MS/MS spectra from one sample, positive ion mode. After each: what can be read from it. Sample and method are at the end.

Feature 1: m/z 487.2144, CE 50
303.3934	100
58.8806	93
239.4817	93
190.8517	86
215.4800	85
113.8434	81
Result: Best ion formula, uncertain: C20H35N6O4S2+. Another ion of the same compound would help confirm this. Much of the strong signal is not assigned to this ion. RT = 7.2 min

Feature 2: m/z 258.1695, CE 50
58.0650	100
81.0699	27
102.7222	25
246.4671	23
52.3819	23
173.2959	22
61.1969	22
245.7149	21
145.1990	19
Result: Best ion formula, uncertain: C13H24NO4+. Much of the strong signal is not assigned to this ion. RT = 1.0 min

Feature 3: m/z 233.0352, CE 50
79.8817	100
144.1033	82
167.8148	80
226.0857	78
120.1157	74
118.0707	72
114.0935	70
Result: The ion is C6H14KN2O3S+. Another ion of the same compound would help confirm this. Much of the strong signal is not assigned to this ion. RT = 10.7 min

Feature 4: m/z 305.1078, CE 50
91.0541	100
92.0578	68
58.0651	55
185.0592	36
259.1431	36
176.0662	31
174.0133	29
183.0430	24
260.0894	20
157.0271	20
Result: Neutral losses: C5H7NO3 to 176.0662. Fragments with one fitting formula: 91.0541 C7H7+, 58.0651 C3H8N+. The spectrum may be mixed. RT = 8.7 min

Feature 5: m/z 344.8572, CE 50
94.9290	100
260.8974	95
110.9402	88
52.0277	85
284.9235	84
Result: Likely inorganic or metal-containing ion. Confidence 0.65. RT = 7.6 min

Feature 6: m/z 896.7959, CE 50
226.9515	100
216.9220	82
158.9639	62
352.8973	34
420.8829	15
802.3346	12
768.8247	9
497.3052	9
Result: Reads as salt cluster ion (C12H12O24ClNa14+). Confidence 0.86. RT = 8.5 min

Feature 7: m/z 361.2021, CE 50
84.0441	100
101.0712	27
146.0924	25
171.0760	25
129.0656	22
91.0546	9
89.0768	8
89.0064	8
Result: Fragments with one fitting formula: 146.0924 C5H12N3O2+, 129.0656 C5H9N2O2+, 101.0712 C4H9N2O+, 91.0546 C7H7+, 84.0441 C4H6NO+. The spectrum may be mixed. RT = 6.1 min

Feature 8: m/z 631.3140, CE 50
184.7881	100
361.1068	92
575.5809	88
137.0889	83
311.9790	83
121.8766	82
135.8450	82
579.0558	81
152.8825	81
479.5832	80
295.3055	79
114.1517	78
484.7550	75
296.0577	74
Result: Best ion formula, uncertain: C24H43N10O10+. Another ion of the same compound would help confirm this. Much of the strong signal is not assigned to this ion. RT = 5.9 min

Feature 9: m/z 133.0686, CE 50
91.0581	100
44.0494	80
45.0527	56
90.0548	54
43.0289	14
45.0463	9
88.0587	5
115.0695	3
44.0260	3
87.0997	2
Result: The ion is C5H10NO3+. What was isolated is the M+1 isotope of that ion. The spectrum may be mixed. RT = 9.0 min

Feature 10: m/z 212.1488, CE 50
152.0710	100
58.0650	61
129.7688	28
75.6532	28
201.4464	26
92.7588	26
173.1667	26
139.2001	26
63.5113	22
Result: Best ion formula, uncertain: C8H22NO5+. This scan alone may not settle the call. Much of the strong signal is not assigned to this ion. The spectrum may be mixed. RT = 1.5 min

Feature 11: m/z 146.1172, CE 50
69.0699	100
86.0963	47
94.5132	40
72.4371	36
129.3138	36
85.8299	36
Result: The ion is C7H16NO2+. This scan alone may not settle the call. Much of the strong signal is not assigned to this ion. RT = 1.8 min

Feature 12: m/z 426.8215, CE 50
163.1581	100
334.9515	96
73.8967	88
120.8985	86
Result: Likely inorganic or metal-containing ion. Confidence 0.65. RT = 8.0 min

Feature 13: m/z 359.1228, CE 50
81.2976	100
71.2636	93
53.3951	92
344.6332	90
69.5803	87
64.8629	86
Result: Best ion formula, uncertain: C18H19N2O6+. Another ion of the same compound would help confirm this. Much of the strong signal is not assigned to this ion. RT = 1.6 min

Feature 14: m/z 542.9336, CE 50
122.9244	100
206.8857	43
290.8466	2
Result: Likely inorganic or metal-containing ion. Confidence 0.65. The spectrum may be mixed. RT = 7.7 min

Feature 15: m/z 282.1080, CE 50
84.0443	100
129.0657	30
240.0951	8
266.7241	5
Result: C12H16N3O5+; most likely C12H15N3O5 as [M+H]+. No structure assigned. Confidence 0.73. RT = 6.0 min.
Fragment ions: 84.0443 = C4H6NO+; 129.0657 = C5H9N2O2+

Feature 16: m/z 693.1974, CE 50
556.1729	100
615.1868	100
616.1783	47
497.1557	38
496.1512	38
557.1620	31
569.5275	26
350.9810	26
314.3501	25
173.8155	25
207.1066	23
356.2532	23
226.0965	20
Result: Formula candidates: C34H40NaO10P2+ (score 0.14, explains 81%). RT = 1.6 min

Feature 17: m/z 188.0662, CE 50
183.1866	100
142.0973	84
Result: Best ion formula, uncertain: C6H10N3O4+. This scan alone may not settle the call. Much of the strong signal is not assigned to this ion. RT = 2.5 min

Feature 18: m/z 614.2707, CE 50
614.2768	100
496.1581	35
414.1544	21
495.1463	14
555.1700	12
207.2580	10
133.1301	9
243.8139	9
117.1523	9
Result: Unassigned. RT = 6.3 min

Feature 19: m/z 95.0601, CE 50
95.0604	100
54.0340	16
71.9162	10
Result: The ion is C5H7N2+. May be an in-source fragment. Confidence 0.98. RT = 10.0 min.
Fragment ions: 54.0340 = C3H4N+; 95.0604 = C5H7N2+ precursor

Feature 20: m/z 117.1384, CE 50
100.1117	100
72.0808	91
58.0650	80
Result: C6H17N2+; most likely C6H16N2 as [M+H]+. No structure assigned. Class: Organonitrogen compounds. Confidence 0.98. RT = 8.7 min.
Fragment ions: 58.0650 = C3H8N+; 72.0808 = C4H10N+; 100.1117 = C6H14N+

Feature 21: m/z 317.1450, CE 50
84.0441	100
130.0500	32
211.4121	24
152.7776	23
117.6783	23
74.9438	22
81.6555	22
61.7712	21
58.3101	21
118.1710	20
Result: The ion is C12H21N4O6+. Much of the strong signal is not assigned to this ion. RT = 8.8 min

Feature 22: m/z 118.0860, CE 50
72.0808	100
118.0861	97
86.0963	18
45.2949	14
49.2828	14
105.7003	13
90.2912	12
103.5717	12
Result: The ion is C5H12NO2+. Class: Carboxylic acids and derivatives. This scan alone may not settle the call. Confidence 0.98. RT = 0.3 min.
Fragment ions: 72.0808 = C4H10N+; 118.0861 = C5H12NO2+ precursor

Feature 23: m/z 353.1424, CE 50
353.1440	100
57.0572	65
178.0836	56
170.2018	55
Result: Best ion formula, uncertain: C13H22N4NaO6+. Another ion of the same compound would help confirm this. Confidence 0.81. RT = 2.3 min.
Fragment ions: 178.0836 = C8H13NNaO2+; 353.1440 = C13H22N4NaO6+ precursor

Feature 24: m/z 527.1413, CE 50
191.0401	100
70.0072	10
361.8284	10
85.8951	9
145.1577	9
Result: Formula candidates: C27H24N2NaO8+ (score 0.16, explains 45%). RT = 10.0 min

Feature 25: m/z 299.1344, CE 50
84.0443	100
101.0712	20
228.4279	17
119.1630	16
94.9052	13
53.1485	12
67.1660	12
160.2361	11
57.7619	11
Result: Best ion formula, uncertain: C12H19N4O5+. Confidence 0.52. RT = 5.2 min.
Fragment ions: 84.0443 = C4H6NO+; 101.0712 = C4H9N2O+

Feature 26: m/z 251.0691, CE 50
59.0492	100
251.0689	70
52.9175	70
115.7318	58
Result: The ion is C8H15N2O5S+. This scan alone may not settle the call. The spectrum may be mixed. RT = 6.6 min

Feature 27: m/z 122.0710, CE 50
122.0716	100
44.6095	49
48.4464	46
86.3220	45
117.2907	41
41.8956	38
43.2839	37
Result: Best ion formula, uncertain: C6H8N3+. Another ion of the same compound would help confirm this. RT = 3.8 min

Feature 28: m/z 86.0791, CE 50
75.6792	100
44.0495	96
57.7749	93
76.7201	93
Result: The ion is C4H9N2+. What was isolated is the M+1 isotope of that ion. RT = 1.7 min

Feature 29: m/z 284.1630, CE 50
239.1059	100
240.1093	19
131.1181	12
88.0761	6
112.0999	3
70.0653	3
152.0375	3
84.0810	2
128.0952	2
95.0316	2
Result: Formula candidates: C10H26N3O4S+ (score 0.18, explains 66%). Neutral losses: C2H7N to 239.1059. Fragments with one fitting formula: 131.1181 C6H15N2O+. RT = 9.7 min

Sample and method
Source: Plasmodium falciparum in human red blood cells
Mass spectrometer: Thermo Orbitrap Exploris 240
Material: red blood cells
Strain: PfD7-GFP
Time: 8 h
Dose: 41 µM
Health: infected
Run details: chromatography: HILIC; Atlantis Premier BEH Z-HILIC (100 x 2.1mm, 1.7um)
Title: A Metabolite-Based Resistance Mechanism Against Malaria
